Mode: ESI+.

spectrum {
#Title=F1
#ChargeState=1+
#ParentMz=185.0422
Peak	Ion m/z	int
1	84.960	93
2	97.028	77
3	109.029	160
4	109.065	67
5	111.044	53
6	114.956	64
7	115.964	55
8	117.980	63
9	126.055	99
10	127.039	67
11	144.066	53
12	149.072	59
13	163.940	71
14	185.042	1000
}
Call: Composition C6H10NaO5+; not identified further. Another ion of the same compound would help confirm this. RT = 0.7 min

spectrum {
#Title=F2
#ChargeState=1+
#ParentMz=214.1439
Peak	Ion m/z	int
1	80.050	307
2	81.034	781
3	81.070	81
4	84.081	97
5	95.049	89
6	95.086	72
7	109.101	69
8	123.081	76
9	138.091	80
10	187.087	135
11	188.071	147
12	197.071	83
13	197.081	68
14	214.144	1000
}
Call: Peaks explained: 84.081 C5H10N+, 81.034 C5H5O+, 80.050 C5H6N+. Composition C11H20NO3+; not identified further. (p = 0.98). RT = 0.1 min.
Chance of each structure for C11H16O3 [M+NH4]+: CC(C)COC(=O)CCc1ccco1, p=0.23 | not listed, p=0.77

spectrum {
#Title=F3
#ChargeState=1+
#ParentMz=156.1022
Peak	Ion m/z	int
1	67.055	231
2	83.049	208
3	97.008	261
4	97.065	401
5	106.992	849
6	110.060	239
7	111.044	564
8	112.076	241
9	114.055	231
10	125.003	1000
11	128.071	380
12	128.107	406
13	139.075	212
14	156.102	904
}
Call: Main product ions: 128.107 C7H14NO+, 111.044 C6H7O2+. Likely formula C8H13NO2 ([M+H]+, ion C8H14NO2+). (p = 0.78). RT = 0.6 min

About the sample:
MS platform: Q Exactive
Sample: method: solvent blank; run type: blank
Accession: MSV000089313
